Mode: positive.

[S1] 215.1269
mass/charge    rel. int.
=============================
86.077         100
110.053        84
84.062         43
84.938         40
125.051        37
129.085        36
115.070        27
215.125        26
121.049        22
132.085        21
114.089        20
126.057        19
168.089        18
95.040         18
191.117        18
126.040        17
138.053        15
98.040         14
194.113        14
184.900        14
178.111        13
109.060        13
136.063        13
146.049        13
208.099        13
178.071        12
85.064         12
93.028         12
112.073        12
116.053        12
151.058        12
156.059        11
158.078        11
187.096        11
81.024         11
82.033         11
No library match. No formula scored well. Precursor loses C2H4 to 187.096. Elutes at 55 s.

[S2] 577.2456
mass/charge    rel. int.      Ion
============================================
217.070        100            C9H13O6+
244.083        38
316.142        30
152.042        28
189.073        25
227.055        23             C10H11O6+
171.062        18
276.137        15
187.095        13
229.107        13
137.029        13
218.073        12
445.188        12             C13H29N6O11+
201.113        12
84.026         11
133.046        11
129.049        10
262.091        10             C10H16NO7+
173.116        6
230.127        6
102.036        6
228.055        6
181.047        6
215.095        6
317.145        6
260.111        6
110.053        5
270.127        5
288.146        5              C14H18N5O2+
199.057        5
298.133        5              C20H16N3+
258.122        4
84.063         4
346.118        4              C8H20N5O10+
129.086        4
169.084        4
Likely formula C22H36N6O12 ([M+H]+, ion C22H37N6O12+). This scan alone may not settle the call. Confidence 0.82. Elutes at 58 s.

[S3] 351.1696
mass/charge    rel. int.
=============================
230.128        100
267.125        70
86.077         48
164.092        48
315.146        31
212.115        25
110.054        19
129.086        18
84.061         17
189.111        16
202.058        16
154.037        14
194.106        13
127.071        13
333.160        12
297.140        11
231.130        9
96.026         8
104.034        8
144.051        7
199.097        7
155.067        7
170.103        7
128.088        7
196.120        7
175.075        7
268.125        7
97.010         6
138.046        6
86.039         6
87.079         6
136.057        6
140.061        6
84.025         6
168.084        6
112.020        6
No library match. No formula scored well. Precursor loses H2O to 333.160. Fragments with one fitting formula: 104.034 C3H6NO3+. Elutes at 61 s.

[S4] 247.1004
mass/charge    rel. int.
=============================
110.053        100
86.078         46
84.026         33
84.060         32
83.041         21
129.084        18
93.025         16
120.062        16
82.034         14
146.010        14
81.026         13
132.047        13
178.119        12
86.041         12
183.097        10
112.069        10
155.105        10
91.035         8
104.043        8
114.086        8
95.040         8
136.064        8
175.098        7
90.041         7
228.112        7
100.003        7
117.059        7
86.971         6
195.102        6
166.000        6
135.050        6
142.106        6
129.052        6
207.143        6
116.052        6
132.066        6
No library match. No formula scored well. Elutes at 62 s.

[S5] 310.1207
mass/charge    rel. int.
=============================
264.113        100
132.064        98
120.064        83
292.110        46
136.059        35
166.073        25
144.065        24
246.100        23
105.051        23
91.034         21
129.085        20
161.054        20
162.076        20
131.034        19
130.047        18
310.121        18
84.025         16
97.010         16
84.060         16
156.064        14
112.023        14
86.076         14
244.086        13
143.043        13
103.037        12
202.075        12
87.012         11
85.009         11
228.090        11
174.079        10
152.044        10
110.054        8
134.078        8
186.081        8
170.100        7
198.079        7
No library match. No formula scored well. Precursor loses H2O to 292.110. Fragments with one fitting formula: 144.065 C6H10NO3+. Elutes at 70 s.

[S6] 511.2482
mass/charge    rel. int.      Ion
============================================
127.070        100
155.066        69             C3H11N2O5+
187.094        45
357.172        26
325.144        17
244.119        16
230.128        15             C13H16N3O+
511.249        12             precursor
454.223        10
128.073        10
120.064        9
278.142        9
250.106        9
212.118        8              C13H14N3+
194.106        8
268.118        8
408.171        7
221.117        6              C13H17O3+
86.077         6
156.068        6
171.062        6
129.084        5
164.090        5
455.214        5              C20H31N4O8+
110.055        4
228.090        4
86.041         4
216.084        4
173.116        4
358.173        4
136.055        4
195.064        4
425.198        4
297.147        3
420.178        3
240.123        3
Tentative composition C22H35N6O8+. This scan alone may not settle the call. Confidence 0.56. Elutes at 72 s.
Candidates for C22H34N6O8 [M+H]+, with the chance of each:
  CC(NC(=O)C1CCCN1C(=O)CNC(=O)C1CC(O)CN1C(=O)C1CCCN1C(=O)CN)C(=O)O, p=24%
  not listed, p=76%

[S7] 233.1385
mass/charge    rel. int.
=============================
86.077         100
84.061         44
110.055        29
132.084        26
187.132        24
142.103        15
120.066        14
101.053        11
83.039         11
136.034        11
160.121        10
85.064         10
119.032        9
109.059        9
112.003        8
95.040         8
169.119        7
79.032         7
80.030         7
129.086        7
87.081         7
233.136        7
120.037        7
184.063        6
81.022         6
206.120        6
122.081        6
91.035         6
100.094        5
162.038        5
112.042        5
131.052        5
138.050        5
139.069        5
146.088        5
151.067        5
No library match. No formula scored well. Precursor loses CH2O2 to 187.132. Elutes at 73 s.

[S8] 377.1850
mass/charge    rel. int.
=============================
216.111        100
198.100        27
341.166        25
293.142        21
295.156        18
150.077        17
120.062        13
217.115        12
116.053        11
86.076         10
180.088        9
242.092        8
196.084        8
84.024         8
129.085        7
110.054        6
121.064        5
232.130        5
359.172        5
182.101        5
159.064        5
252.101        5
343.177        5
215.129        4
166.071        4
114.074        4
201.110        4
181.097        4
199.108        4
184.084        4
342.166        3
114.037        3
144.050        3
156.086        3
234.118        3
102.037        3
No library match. Ranked ion formulas (unconfirmed): C15H29N4O5S+ (score 0.11, explains 68%). Elutes at 73 s.

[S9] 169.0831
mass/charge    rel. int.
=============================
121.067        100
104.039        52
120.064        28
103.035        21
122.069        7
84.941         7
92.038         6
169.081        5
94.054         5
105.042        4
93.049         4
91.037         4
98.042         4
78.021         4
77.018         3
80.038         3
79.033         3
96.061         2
Tentative composition C5H9N6O+. Another ion of the same compound would help confirm this. Much of the strong signal is not assigned to this ion. Elutes at 75 s.

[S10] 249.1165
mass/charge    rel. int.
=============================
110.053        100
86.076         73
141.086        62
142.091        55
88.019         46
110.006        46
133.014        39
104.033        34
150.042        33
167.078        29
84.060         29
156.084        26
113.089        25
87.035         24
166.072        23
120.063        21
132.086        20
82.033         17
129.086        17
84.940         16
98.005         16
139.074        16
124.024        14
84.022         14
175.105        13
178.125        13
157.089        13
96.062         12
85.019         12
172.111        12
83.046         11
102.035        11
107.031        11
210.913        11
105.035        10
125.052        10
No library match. No formula scored well. Fragments with one fitting formula: 172.111 C12H14N+, 102.035 C7H4N+. Elutes at 76 s.

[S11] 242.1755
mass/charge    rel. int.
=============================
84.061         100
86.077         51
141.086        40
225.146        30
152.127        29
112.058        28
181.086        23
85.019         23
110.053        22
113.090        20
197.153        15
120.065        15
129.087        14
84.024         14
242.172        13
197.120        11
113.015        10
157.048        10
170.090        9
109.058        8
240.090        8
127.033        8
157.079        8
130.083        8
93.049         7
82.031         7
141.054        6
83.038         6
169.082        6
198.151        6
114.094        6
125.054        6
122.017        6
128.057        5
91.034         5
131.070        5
Tentative composition C13H24NO3+. Much of the strong signal is not assigned to this ion. Elutes at 79 s.

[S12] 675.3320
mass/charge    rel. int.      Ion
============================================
675.333        100            precursor
546.285        15
269.117        11             C17H17O3+
241.119        10
658.314        9
529.260        8
659.311        8              C27H45N7O12+•
382.208        7
187.093        6
483.254        5
227.095        5              C14H13NO2+•
148.046        4
547.290        4
199.094        4
286.142        4
157.095        4
243.124        4              C13H15N4O+
372.161        3
528.280        3
140.065        3
84.025         3
268.119        3
242.121        3
371.229        3
129.087        3
516.222        3
235.097        3
98.081         2
225.074        2
253.104        2
523.271        2
542.274        2
277.091        2
601.287        2
660.314        2
260.143        2              C19H18N+
Likely formula C27H46N8O12 ([M+H]+, ion C27H47N8O12+). This scan alone may not settle the call. Confidence 0.79. Elutes at 79 s.
Candidates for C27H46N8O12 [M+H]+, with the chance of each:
  CC(C)CC(NC(=O)C(CCC(=O)O)NC(=O)C(N)CCCN=C(N)N)C(=O)NC(CCC(=O)O)C(=O)NC(CCC(=O)O)C(=O)O, p=12%
  CCC(C)C(NC(=O)C(CCC(=O)O)NC(=O)C(N)CCCNC(=N)N)C(=O)NC(CCC(=O)O)C(=O)NC(CCC(=O)O)C(=O)O (in silico), p=3%
  not listed, p=85%

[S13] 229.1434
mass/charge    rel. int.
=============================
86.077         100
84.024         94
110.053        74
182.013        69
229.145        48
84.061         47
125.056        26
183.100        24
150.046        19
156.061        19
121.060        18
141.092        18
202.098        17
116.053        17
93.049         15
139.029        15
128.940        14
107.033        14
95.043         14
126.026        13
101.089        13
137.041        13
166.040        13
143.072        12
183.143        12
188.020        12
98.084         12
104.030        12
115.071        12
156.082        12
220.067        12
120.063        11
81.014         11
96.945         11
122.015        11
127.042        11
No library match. No formula scored well. Precursor loses C2H6O to 183.100. Fragments with one fitting formula: 141.092 C8H13O2+. Elutes at 81 s.

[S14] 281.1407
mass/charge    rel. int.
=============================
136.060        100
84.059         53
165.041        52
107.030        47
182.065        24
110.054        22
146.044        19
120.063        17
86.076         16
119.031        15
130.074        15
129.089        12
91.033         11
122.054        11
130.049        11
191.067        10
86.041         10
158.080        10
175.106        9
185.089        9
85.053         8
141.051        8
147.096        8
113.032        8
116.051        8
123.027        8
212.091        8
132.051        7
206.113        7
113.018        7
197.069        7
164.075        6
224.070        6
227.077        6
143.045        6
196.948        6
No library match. No formula scored well. Elutes at 84 s.

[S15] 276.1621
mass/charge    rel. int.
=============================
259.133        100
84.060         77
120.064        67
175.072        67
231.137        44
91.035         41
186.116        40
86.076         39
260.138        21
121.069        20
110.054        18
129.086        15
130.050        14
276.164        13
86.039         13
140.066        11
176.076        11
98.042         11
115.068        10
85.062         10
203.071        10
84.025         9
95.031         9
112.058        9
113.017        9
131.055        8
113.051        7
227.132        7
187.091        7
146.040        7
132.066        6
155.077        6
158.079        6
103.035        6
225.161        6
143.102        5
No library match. No formula scored well. Fragments with one fitting formula: 132.066 C5H10NO3+, 130.050 C5H8NO3+. Elutes at 86 s.

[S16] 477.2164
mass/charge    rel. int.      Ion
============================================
203.091        100            C9H15O5+
231.087        66
229.106        59
183.099        42             C5H15N2O5+
84.025         20
118.069        17
102.036        16
86.078         15
259.085        14             C14H13NO4+•
230.122        14
201.111        12
158.070        9              C9H8N3+
129.050        8
130.035        8
276.159        8              C16H22NO3+
84.058         7
249.078        7              C14H9N4O+
340.155        7
210.076        7              C10H12NO4+
170.031        7
140.060        7
112.061        6
171.059        6
186.068        6
227.097        6
96.065         6
213.071        6              C5H13N2O7+
156.072        5
212.118        5              C13H14N3+
141.050        5              C2H9N2O5+
184.104        5
171.098        5
251.124        5              C9H19N2O6+
253.072        5
234.086        5              C11H12N3O3+
241.073        5              C12H9N4O2+
Tentative composition C19H33N4O10+. This scan alone may not settle the call. Confidence 0.56. Elutes at 87 s.

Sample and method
MS platform: maXis
Medium: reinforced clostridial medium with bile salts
Strain: Propionibacterium acnes HL005PA3
Time: 72 h anaerobic incubation
Run type: medium control
Extract: methanol
Method: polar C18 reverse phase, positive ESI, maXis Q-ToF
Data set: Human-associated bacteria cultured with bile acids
